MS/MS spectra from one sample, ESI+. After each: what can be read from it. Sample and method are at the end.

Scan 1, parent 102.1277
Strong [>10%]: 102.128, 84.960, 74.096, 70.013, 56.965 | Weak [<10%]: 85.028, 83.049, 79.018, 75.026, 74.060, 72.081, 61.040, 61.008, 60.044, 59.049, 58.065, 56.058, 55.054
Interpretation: Composition C6H16N+; not identified further. RT = 4.8 min

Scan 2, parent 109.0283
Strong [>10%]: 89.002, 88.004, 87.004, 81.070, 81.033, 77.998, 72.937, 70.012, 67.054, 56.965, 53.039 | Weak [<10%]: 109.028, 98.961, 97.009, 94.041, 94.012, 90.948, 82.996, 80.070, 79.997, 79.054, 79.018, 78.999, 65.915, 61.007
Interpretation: Composition C6H5O2+; not identified further. RT = 4.9 min

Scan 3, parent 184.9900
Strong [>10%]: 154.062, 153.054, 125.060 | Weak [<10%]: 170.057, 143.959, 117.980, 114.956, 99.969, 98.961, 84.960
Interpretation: Reads as inorganic or metal-containing ion. This scan alone may not settle the call. (p = 0.78). RT = 4.9 min

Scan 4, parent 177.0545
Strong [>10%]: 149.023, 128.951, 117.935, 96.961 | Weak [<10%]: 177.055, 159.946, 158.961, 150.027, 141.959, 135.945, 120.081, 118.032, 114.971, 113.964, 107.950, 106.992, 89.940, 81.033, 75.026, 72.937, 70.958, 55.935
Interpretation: Tentative composition C10H9O3+. May be an in-source fragment. (p = 0.78). RT = 4.9 min.
Fragment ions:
- 81.033 = C5H5O+ loss of C5H4O2
- 149.023 = C8H5O3+ loss of C2H4
- 177.055 = precursor

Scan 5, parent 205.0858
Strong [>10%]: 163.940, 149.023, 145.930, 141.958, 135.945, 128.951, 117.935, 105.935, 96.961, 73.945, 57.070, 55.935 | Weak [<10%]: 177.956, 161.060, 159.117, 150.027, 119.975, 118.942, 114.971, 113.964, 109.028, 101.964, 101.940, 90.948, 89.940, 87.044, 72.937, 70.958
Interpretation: Tentative composition C12H13O3+. May be an in-source fragment. Much of the strong signal is not assigned to this ion. RT = 4.9 min

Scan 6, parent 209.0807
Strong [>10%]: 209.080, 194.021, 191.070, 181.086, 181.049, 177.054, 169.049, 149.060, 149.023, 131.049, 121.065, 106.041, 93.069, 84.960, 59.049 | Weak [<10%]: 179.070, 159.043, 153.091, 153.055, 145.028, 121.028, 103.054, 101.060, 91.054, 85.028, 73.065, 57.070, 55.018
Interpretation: Composition C11H13O4+; not identified further. This scan alone may not settle the call. (p = 0.98). RT = 4.9 min.
Fragment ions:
- 55.018 = C3H3O+ loss of C8H10O3
- 57.070 = C4H9+ loss of C7H4O4
- 59.049 = C3H7O+ loss of C8H6O3
- 73.065 = C4H9O+ loss of C7H4O3
- 85.028 = C4H5O2+ loss of C7H8O2
- 91.054 = C7H7+ loss of C4H6O4
- 93.069 = C7H9+ loss of C4H4O4
- 101.060 = C5H9O2+ loss of C6H4O2
- 103.054 = C8H7+ loss of C3H6O4
- 106.041 = C7H6O+•
- 121.028 = C7H5O2+ loss of C4H8O2
- 121.065 = C8H9O+ loss of C3H4O3
- 131.049 = C9H7O+ loss of C2H6O3
- 145.028 = C9H5O2+ loss of C2H8O2
- 149.023 = C8H5O3+ loss of C3H8O
- 149.060 = C9H9O2+ loss of C2H4O2
- 153.055 = C8H9O3+ loss of C3H4O
- 153.091 = C9H13O2+ loss of C2O2
- 159.043 = C10H7O2+ loss of CH6O2
- 169.049 = C8H9O4+ loss of C3H4
- 177.054 = C10H9O3+ loss of CH4O
- 179.070 = C10H11O3+ loss of CH2O
- 181.049 = C9H9O4+ loss of C2H4
- 181.086 = C10H13O3+ loss of CO
- 191.070 = C11H11O3+ loss of H2O
- 209.080 = precursor

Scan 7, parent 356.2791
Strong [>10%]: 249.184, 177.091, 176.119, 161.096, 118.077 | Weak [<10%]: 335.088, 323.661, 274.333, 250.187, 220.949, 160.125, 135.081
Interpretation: Tentatively 1,4-bis(2-tert-butylperoxypropan-2-yl)benzene, CC(C)(C)OOC(C)(C)c1ccc(C(C)(C)OOC(C)(C)C)cc1 (C20H34O4, [M+NH4]+). (p = 0.57). RT = 4.9 min.
Chance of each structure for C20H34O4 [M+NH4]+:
- 57% 1,4-bis(2-tert-butylperoxypropan-2-yl)benzene, CC(C)(C)OOC(C)(C)c1ccc(C(C)(C)OOC(C)(C)C)cc1
- 43% not listed
Fragment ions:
- 118.077 = C9H10+•
- 161.096 = C11H13O+ loss of C9H25NO3
- 176.119 = C12H16O+•
- 177.091 = C11H13O2+ loss of C9H25NO2

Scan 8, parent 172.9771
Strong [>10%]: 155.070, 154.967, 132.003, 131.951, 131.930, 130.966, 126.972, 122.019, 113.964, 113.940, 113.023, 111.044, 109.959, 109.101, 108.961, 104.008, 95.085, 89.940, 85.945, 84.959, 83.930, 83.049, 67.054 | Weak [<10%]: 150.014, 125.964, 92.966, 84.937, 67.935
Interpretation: Probably not a sample metabolite as such: iron adduct ion, FeC4H7NO3+. (p = 0.96). RT = 4.9 min

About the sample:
Listed for the study as a whole: Bacteria, Fungi
MS platform: Q Exactive Plus
This injection: method: reverse phase LC-MS/MS, Q Exactive Plus; extract: 50% methanol soak; material: wood shavings extract
Data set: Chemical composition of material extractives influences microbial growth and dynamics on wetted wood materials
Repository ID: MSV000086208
